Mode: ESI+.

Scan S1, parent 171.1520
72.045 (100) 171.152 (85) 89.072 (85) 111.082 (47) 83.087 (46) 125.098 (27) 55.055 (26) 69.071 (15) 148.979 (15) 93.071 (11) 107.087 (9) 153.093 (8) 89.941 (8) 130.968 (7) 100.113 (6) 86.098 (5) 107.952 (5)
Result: Small ions: 72.045 C3H6NO+, 69.071 C5H9+. No formula scored well. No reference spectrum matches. It comes off at 261 s.

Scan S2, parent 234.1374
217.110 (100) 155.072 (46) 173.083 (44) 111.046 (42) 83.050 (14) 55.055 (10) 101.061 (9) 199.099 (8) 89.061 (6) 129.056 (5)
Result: Precursor loses NH3 to 217.110. Small ions: 83.050 C5H7O+, 55.055 C4H7+. No formula scored well. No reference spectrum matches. It comes off at 266 s.

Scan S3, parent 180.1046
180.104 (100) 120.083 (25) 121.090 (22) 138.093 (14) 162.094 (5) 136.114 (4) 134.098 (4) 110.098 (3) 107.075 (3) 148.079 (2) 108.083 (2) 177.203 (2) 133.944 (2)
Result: Precursor loses H2O to 162.094, C2H2O to 138.093, CO2 to 136.114, C2H4O2 to 120.083. No formula scored well. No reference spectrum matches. It comes off at 277 s.

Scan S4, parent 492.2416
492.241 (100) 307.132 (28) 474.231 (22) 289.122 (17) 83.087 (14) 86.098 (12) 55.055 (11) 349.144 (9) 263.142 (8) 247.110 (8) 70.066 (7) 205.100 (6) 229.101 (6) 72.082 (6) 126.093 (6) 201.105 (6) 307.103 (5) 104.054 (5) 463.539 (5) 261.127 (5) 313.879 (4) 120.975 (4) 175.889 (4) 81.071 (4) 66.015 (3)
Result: Best ion formula, uncertain: C21H35N5NaO7+. Another ion of the same compound would help confirm this. (p = 0.50). It comes off at 264 s.
Peak assignments: 55.055 C4H7+; 70.066 C4H8N+; 83.087 C6H11+; 229.101 C18H13+; 474.231 C21H33N5NaO6+ (H2O lost); 492.241 precursor

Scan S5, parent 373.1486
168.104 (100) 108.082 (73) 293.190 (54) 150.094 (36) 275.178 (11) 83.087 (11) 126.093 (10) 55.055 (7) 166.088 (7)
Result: Precursor loses SO3 to 293.190. Small ions: 55.055 C4H7+. No formula scored well. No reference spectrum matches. It comes off at 270 s.

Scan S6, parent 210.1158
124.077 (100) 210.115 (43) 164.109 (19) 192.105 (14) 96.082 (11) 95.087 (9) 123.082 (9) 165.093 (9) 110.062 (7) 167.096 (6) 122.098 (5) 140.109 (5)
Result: Precursor loses H2O to 192.105, CH2O2 to 164.109. No formula scored well. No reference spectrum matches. It comes off at 277 s.

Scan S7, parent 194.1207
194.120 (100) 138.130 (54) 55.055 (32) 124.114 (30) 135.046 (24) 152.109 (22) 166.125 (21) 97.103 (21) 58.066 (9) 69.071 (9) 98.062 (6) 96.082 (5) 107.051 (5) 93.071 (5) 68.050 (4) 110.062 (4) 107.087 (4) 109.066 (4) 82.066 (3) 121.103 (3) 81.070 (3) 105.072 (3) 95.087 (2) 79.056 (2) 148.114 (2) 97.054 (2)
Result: Precursor loses CO to 166.125, C2H2O to 152.109, C3H9N to 135.046. No formula scored well. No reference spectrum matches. It comes off at 277 s.

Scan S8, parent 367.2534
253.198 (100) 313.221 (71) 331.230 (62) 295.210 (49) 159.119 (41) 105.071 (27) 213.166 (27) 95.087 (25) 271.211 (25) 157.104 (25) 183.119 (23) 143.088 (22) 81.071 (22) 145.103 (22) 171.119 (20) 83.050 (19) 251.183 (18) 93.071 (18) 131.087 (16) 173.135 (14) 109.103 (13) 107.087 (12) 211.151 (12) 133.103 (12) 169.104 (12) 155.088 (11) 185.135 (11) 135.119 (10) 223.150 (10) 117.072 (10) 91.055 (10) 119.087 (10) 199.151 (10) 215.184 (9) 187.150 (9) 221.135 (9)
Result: Precursor loses 2 H2O to 331.230, 3 H2O to 313.221. No formula scored well. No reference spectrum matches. It comes off at 277 s.

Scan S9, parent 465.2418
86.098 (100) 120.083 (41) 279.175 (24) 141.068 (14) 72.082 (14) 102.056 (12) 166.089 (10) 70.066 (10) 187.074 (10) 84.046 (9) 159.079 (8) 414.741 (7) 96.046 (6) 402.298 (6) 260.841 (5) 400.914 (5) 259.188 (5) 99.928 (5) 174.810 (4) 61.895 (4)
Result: Small ions: 72.082 C4H10N+, 70.066 C4H8N+. No formula scored well. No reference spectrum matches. It comes off at 260 s.

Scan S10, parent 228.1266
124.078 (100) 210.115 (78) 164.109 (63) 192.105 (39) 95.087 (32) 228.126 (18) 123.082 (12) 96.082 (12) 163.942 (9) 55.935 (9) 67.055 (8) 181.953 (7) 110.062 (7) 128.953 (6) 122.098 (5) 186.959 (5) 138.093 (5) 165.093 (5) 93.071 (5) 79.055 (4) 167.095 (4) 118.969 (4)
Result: Precursor loses H2O to 210.115, 2 H2O to 192.105, CH2O2 + H2O to 164.109. No formula scored well. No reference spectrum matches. It comes off at 276 s.

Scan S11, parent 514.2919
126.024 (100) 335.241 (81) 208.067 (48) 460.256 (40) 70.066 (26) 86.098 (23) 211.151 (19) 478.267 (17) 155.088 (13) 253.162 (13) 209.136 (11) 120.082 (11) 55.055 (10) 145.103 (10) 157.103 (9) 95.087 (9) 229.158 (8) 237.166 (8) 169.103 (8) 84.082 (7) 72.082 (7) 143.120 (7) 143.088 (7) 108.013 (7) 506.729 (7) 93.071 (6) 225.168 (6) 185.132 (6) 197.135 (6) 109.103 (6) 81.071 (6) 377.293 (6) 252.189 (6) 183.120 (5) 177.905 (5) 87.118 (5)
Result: Small ions: 81.071 C6H9+, 72.082 C4H10N+, 70.066 C4H8N+. No formula scored well. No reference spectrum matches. It comes off at 260 s.

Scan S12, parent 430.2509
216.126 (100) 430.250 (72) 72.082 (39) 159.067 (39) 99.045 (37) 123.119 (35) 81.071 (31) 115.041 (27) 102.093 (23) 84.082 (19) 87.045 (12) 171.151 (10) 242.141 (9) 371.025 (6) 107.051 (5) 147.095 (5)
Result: Small ions: 81.071 C6H9+, 72.082 C4H10N+. No formula scored well. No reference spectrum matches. It comes off at 264 s.

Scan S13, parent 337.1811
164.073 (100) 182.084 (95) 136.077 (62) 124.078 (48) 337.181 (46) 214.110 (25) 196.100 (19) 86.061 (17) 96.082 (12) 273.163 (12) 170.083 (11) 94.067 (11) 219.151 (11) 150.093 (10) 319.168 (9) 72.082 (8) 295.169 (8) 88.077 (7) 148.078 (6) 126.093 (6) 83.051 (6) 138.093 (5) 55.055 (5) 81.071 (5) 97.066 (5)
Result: Small ions: 86.061 C4H8NO+, 81.071 C6H9+, 72.082 C4H10N+. No formula scored well. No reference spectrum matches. It comes off at 271 s.

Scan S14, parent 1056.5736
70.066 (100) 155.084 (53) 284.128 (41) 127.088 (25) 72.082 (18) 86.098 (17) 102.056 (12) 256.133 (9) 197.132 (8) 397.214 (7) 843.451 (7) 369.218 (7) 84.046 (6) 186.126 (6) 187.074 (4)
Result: C44H86N11O14S2+; most likely C22H41N5O7S as [2M+NH4]+. No structure assigned. Another ion of the same compound would help confirm this. (p = 0.76). It comes off at 270 s.
Peak assignments: 70.066 C4H8N+; 197.132 C15H17+

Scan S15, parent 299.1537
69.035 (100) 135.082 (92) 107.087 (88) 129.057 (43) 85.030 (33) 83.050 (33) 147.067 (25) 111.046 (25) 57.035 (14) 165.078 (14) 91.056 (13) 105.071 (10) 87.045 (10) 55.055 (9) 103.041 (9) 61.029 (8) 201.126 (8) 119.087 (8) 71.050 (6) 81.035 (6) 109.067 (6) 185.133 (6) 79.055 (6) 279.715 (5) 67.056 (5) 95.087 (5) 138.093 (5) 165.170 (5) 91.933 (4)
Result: Small ions: 81.035 C5H5O+, 55.055 C4H7+. No formula scored well. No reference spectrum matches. It comes off at 276 s.

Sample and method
Species: Mus musculus
MS platform: Q Exactive
Data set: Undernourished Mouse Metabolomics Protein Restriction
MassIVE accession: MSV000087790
